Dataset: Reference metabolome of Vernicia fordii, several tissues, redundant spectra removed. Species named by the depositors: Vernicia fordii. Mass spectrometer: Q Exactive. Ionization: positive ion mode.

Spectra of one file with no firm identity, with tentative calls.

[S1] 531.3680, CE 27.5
{"peaks": [[67.055, 394, "C5H7+"], [79.055, 451, "C6H7+"], [81.034, 311, "C5H5O+"], [81.071, 411, "C6H9+"], [91.055, 315, "C7H7+"], [93.070, 378, "C7H9+"], [105.070, 259, "C8H9+"], [107.086, 275, "C8H11+"], [211.133, 298, "C12H19O3+"], [531.369, 1000, "C32H51O6+ precursor"]]}
C32H51O6+; most likely C32H50O6 as [M+H]+. No structure assigned. Estimated probability 0.73.

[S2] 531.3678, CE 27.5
{"peaks": [[67.055, 756, "C5H7+"], [79.055, 492, "C6H7+"], [81.071, 739, "C6H9+"], [91.055, 500, "C7H7+"], [93.070, 515, "C7H9+"], [105.070, 537, "C8H9+"], [109.102, 556, "C8H13+"], [133.101, 541, "C10H13+"], [253.143, 614, "C14H21O4+"], [531.369, 1000, "C32H51O6+ precursor"]]}
C32H51O6+; most likely C32H50O6 as [M+H]+. No structure assigned. Estimated probability 0.76.

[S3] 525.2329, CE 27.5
{"peaks": [[95.086, 154, "C7H11+"], [109.101, 486, "C8H13+"], [119.086, 135, "C9H11+"], [135.117, 416, "C10H15+"], [153.018, 1000, "C7H5O4+"], [171.029, 117, "C7H7O5+"], [175.148, 177, "C13H19+"], [193.159, 261, "C13H21O+"], [211.169, 569, "C13H23O2+"], [315.071, 111, "C13H15O9+"]]}
C26H37O11+; most likely C26H36O11 as [M+H]+. No structure assigned. Estimated probability 0.82.
Chance of each structure for C26H36O11 [M+H]+: CC1=CC(=O)CC(C)(C)C1CCC(C)OC1OC(COC(=O)c2cc(O)c(O)c(O)c2)C(O)C(O)C1O 30%; none of these 70%

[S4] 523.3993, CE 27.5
{"peaks": [[57.071, 281, "C4H9+"], [67.055, 188, "C5H7+"], [71.086, 201, "C5H11+"], [81.034, 288, "C5H5O+"], [81.071, 231, "C6H9+"], [83.086, 181, "C6H11+"], [95.086, 192, "C7H11+"], [193.122, 274, "C12H17O2+"], [211.133, 304, "C12H19O3+"], [523.399, 1000, "C31H55O6+ precursor"]]}
Best ion formula, uncertain: C31H55O6+. Estimated probability 0.81.

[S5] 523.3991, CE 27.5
{"peaks": [[57.071, 328, "C4H9+"], [67.055, 207, "C5H7+"], [71.086, 219, "C5H11+"], [81.034, 318, "C5H5O+"], [81.071, 258, "C6H9+"], [83.086, 195, "C6H11+"], [95.086, 215, "C7H11+"], [193.122, 308, "C12H17O2+"], [211.133, 384, "C12H19O3+"], [523.399, 1000, "C31H55O6+ precursor"]]}
Best ion formula, uncertain: C31H55O6+. Estimated probability 0.81.

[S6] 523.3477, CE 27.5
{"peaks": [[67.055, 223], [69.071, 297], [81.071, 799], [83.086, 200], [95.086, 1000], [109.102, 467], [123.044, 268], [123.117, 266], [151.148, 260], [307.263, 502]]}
Small ions: 151.148 C11H19+, 123.117 C9H15+, 123.044 C7H7O2+, 109.102 C8H13+, 95.086 C7H11+, 83.086 C6H11+, 81.071 C6H9+.

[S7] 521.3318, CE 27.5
{"peaks": [[81.071, 948, "C6H9+"], [93.070, 533, "C7H9+"], [95.086, 759, "C7H11+"], [107.086, 588, "C8H11+"], [109.101, 559, "C8H13+"], [121.101, 364, "C9H13+"], [135.117, 331, "C10H15+"], [149.132, 545, "C11H17+"], [305.247, 1000], [323.258, 377, "C20H35O3+ loss of C6H14O7"]]}
C26H49O10+; most likely C26H48O10 as [M+H]+. No structure assigned. Estimated probability 0.75.

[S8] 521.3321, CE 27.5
{"peaks": [[81.071, 726, "C6H9+"], [93.070, 497, "C7H9+"], [95.086, 664, "C7H11+"], [107.086, 530, "C8H11+"], [109.102, 448, "C8H13+"], [121.101, 370, "C9H13+"], [123.117, 289, "C9H15+"], [149.133, 617, "C11H17+"], [305.247, 1000], [323.258, 302, "C20H35O3+ loss of C6H14O7"]]}
C26H49O10+; most likely C26H48O10 as [M+H]+. No structure assigned. Estimated probability 0.75.

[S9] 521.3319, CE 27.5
{"peaks": [[81.071, 976, "C6H9+"], [93.070, 584, "C7H9+"], [95.086, 796, "C7H11+"], [105.070, 325, "C8H9+"], [107.086, 622, "C8H11+"], [109.101, 601, "C8H13+"], [121.101, 484, "C9H13+"], [135.117, 356, "C10H15+"], [149.132, 739, "C11H17+"], [305.247, 1000]]}
C26H49O10+; most likely C26H48O10 as [M+H]+. No structure assigned. Estimated probability 0.74.

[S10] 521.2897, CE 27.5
{"peaks": [[67.055, 286, "C5H7+"], [79.055, 298, "C6H7+"], [81.071, 248, "C6H9+"], [91.055, 990, "C7H7+"], [93.070, 193, "C7H9+"], [105.070, 1000, "C8H9+"], [119.086, 623, "C9H11+"], [147.117, 793, "C11H15+"], [175.112, 217, "C12H15O+"], [311.164, 263, "C20H23O3+"]]}
Best ion formula, uncertain: C32H41O6+. Estimated probability 0.70.

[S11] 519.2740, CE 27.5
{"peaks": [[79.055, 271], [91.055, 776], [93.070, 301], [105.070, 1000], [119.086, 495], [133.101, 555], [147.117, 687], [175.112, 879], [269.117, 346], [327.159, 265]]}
Candidate ion formulas, none certain: C32H39O6+ (88% of fragment height). Under C32H39O6+: fragment formulas: 327.159 C20H23O4+, 269.117 C17H17O3+, 175.112 C12H15O+, 147.117 C11H15+, 133.101 C10H13+, 119.086 C9H11+, 105.070 C8H9+, 93.070 C7H9+, 91.055 C7H7+, 79.055 C6H7+.

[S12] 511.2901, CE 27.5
{"peaks": [[61.029, 296, "C2H5O2+"], [67.055, 323, "C5H7+"], [81.071, 551, "C6H9+"], [91.055, 514, "C7H7+"], [93.070, 336, "C7H9+"], [105.070, 612, "C8H9+"], [119.086, 328, "C9H11+"], [133.101, 366, "C10H13+"], [275.201, 1000, "C18H27O2+"], [349.237, 482, "C21H33O4+ loss of C6H10O5"]]}
Best ion formula, uncertain: C27H43O9+. Estimated probability 0.81.

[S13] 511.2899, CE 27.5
{"peaks": [[67.055, 882, "C5H7+"], [79.055, 722, "C6H7+"], [81.034, 1000, "C5H5O+"], [81.070, 734, "C6H9+"], [91.055, 867, "C7H7+"], [93.070, 566, "C7H9+"], [95.050, 603, "C6H7O+"], [193.122, 766, "C12H17O2+"], [211.133, 928, "C12H19O3+"], [511.290, 946, "C27H43O9+ precursor"]]}
C27H43O9+; most likely C27H42O9 as [M+H]+. No structure assigned. Estimated probability 0.75.

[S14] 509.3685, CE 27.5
{"peaks": [[55.055, 405, "C4H7+"], [67.055, 631, "C5H7+"], [69.071, 507, "C5H9+"], [81.071, 1000, "C6H9+"], [83.086, 572, "C6H11+"], [95.086, 927, "C7H11+"], [97.102, 390, "C7H13+"], [109.102, 656, "C8H13+"], [123.117, 389, "C9H15+"], [299.294, 547, "C19H39O2+"]]}
Best ion formula, uncertain: C26H53O9+. Estimated probability 0.58.

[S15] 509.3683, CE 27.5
{"peaks": [[55.055, 324, "C4H7+"], [67.055, 378, "C5H7+"], [69.071, 514, "C5H9+"], [81.071, 908, "C6H9+"], [83.086, 355, "C6H11+"], [95.086, 1000, "C7H11+"], [97.102, 312, "C7H13+"], [109.101, 658, "C8H13+"], [123.117, 340, "C9H15+"], [293.284, 757]]}
Best ion formula, uncertain: C26H53O9+. Estimated probability 0.58.

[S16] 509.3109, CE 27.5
{"peaks": [[55.055, 517, "C4H7+"], [67.055, 716, "C5H7+"], [79.055, 774, "C6H7+"], [81.071, 1000, "C6H9+"], [91.055, 515, "C7H7+"], [93.070, 608, "C7H9+"], [95.086, 659, "C7H11+"], [107.086, 465, "C8H11+"], [459.273, 568, "C27H39O6+ loss of CH6O2"], [477.285, 458, "C27H41O7+ loss of CH4O"]]}
Best ion formula, uncertain: C28H45O8+. Estimated probability 0.78.

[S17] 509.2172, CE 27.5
{"peaks": [[137.060, 1000, "C8H9O2+"], [151.075, 419, "C9H11O2+"], [161.060, 514, "C10H9O2+"], [175.075, 231, "C11H11O2+"], [189.091, 312, "C12H13O2+"], [195.101, 208, "C11H15O3+"], [207.101, 247, "C12H15O3+"], [297.112, 197, "C18H17O4+"], [311.127, 194, "C19H19O4+ loss of C10H14O4"], [355.154, 200, "C21H23O5+ loss of C8H10O3"]]}
C29H33O8+; most likely C29H32O8 as [M+H]+. No structure assigned. Estimated probability 0.83.

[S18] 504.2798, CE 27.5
{"peaks": [[71.086, 59, "C5H11+"], [86.061, 75, "C4H8NO+"], [116.107, 205, "C6H14NO+"], [196.170, 61, "C12H22NO+"], [214.180, 1000, "C12H24NO2+"], [226.143, 94, "C12H20NO3+"], [244.154, 316, "C12H22NO4+"], [342.228, 176, "C18H32NO5+ loss of C6H10O5"], [376.233, 112, "C18H34NO7+ loss of C6H8O3"], [504.278, 63, "C24H42NO10+ precursor"]]}
Best ion formula, uncertain: C24H42NO10+. Estimated probability 0.77.

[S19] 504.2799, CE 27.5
{"peaks": [[71.086, 75, "C5H11+"], [86.061, 147, "C4H8NO+"], [98.097, 85, "C6H12N+"], [99.081, 67, "C6H11O+"], [116.107, 218, "C6H14NO+"], [142.086, 94, "C7H12NO2+"], [226.144, 329, "C12H20NO3+"], [244.154, 1000, "C12H22NO4+"], [342.227, 337, "C18H32NO5+ loss of C6H10O5"], [406.207, 85, "C18H32NO9+ loss of C6H10O"]]}
Best ion formula, uncertain: C24H42NO10+. Estimated probability 0.77.

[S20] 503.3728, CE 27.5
{"peaks": [[55.055, 295, "C4H7+"], [67.055, 129, "C5H7+"], [69.071, 320, "C5H9+"], [81.034, 670, "C5H5O+"], [83.086, 374, "C6H11+"], [95.050, 180, "C6H7O+"], [97.102, 248, "C7H13+"], [105.070, 123, "C8H9+"], [193.122, 287, "C12H17O2+"], [503.374, 1000, "C31H51O5+ precursor"]]}
Best ion formula, uncertain: C31H51O5+. Estimated probability 0.90.

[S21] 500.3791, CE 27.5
{"peaks": [[57.071, 302, "C4H9+"], [71.086, 475, "C5H11+"], [73.066, 84, "C4H9O+"], [89.060, 1000, "C4H9O2+"], [133.086, 526, "C6H13O3+"], [177.112, 244, "C8H17O4+"], [201.185, 166, "C12H25O2+"], [245.211, 102, "C14H29O3+"], [371.228, 79, "C16H35O9+ loss of C8H19N"], [483.353, 236, "C24H51O9+ loss of NH3"]]}
[M+NH4]+ of C24H50O9; best candidate, uncertain: CCCCCCCCOCCOCCOCCOCCOCCOCCOCCOCCO. Class: Organooxygen compounds. Estimated probability 0.65.
Chance of each structure for C24H50O9 [M+NH4]+: CCCCCCCCOCCOCCOCCOCCOCCOCCOCCOCCO 65%; none of these 35%

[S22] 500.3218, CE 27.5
{"peaks": [[83.050, 1000, "C5H7O+"], [147.044, 565, "C9H7O2+"], [148.047, 217], [187.148, 209, "C14H19+"], [204.102, 345, "C12H14NO2+"], [205.105, 233], [208.170, 288, "C13H22NO+"], [209.173, 196], [276.178, 184], [280.247, 196]]}
Best ion formula, uncertain: C26H46NO8+. Estimated probability 0.80.

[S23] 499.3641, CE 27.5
{"peaks": [[84.081, 152, "C5H10N+"], [112.112, 465, "C7H14N+"], [119.049, 175, "C8H7O+"], [123.044, 112, "C7H7O2+"], [129.139, 305, "C7H17N2+"], [139.039, 85, "C7H7O3+"], [147.044, 483, "C9H7O2+"], [208.170, 365, "C13H22NO+"], [279.243, 140, "C17H31N2O+"], [499.364, 1000, "C29H47N4O3+ precursor"]]}
C29H47N4O3+; most likely C29H46N4O3 as [M+H]+. No structure assigned. Estimated probability 0.82.

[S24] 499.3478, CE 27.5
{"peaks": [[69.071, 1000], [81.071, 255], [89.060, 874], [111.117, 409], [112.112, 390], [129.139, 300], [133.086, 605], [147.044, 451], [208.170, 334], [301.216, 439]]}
Small ions: 133.086 C6H13O3+, 129.139 C7H17N2+, 112.112 C7H14N+, 111.117 C8H15+, 89.060 C4H9O2+, 81.071 C6H9+.

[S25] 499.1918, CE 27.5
{"peaks": [[126.091, 74, "C7H12NO+"], [152.071, 254, "C8H10NO2+"], [166.050, 425, "C8H8NO3+"], [176.034, 74, "C9H6NO3+"], [182.045, 86, "C8H8NO4+"], [271.108, 83, "C15H15N2O3+"], [283.107, 399], [289.118, 64, "C15H17N2O4+"], [301.118, 310, "C16H17N2O4+ loss of C6H14O7"], [319.129, 1000, "C16H19N2O5+ loss of C6H12O6"]]}
C22H31N2O11+; most likely C22H30N2O11 as [M+H]+. No structure assigned. Estimated probability 0.84.

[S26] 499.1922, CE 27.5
{"peaks": [[126.092, 84, "C7H12NO+"], [152.071, 240, "C8H10NO2+"], [166.050, 479, "C8H8NO3+"], [176.034, 73, "C9H6NO3+"], [182.045, 86, "C8H8NO4+"], [271.108, 78, "C15H15N2O3+"], [283.108, 364], [289.118, 59, "C15H17N2O4+"], [301.118, 284, "C16H17N2O4+ loss of C6H14O7"], [319.129, 1000, "C16H19N2O5+ loss of C6H12O6"]]}
C22H31N2O11+; most likely C22H30N2O11 as [M+H]+. No structure assigned. Estimated probability 0.84.

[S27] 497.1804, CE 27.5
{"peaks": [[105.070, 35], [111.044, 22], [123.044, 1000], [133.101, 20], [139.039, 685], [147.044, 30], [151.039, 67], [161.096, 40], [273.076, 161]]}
Candidate ion formulas, none certain: C27H29O9+ (97% of fragment height). Under C27H29O9+: fragment formulas: 273.076 C15H13O5+, 161.096 C11H13O+, 151.039 C8H7O3+, 139.039 C7H7O3+, 123.044 C7H7O2+.

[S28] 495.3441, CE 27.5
{"peaks": [[51.029, 13], [66.961, 14], [67.881, 16], [109.101, 19, "C8H13+"], [119.085, 19, "C9H11+"], [153.052, 39, "C6H10NaO3+"], [246.201, 17], [299.255, 16], [477.334, 122, "C30H46NaO3+ loss of H2O"], [495.344, 1000, "C30H48NaO4+ precursor"]]}
Best ion formula, uncertain: C30H48NaO4+. Estimated probability 0.88.

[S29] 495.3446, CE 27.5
{"peaks": [[81.070, 8, "C6H9+"], [91.055, 8, "C7H7+"], [107.086, 8, "C8H11+"], [109.102, 9, "C8H13+"], [189.089, 9, "C10H14NaO2+"], [325.215, 8, "C20H30NaO2+ loss of C10H18O2"], [437.302, 12, "C27H42NaO3+ loss of C3H6O"], [459.321, 12], [477.334, 119, "C30H46NaO3+ loss of H2O"], [495.344, 1000, "C30H48NaO4+ precursor"]]}
C30H48NaO4+; most likely C30H48O4 as [M+Na]+. No structure assigned. Estimated probability 0.70.

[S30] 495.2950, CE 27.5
{"peaks": [[79.055, 284, "C6H7+"], [81.034, 664, "C5H5O+"], [81.070, 283, "C6H9+"], [85.029, 335, "C4H5O2+"], [91.055, 346, "C7H7+"], [95.050, 314, "C6H7O+"], [105.070, 260, "C8H9+"], [193.122, 644, "C12H17O2+"], [211.133, 876, "C12H19O3+"], [495.295, 1000, "C27H43O8+ precursor"]]}
Best ion formula, uncertain: C27H43O8+. Estimated probability 0.83.
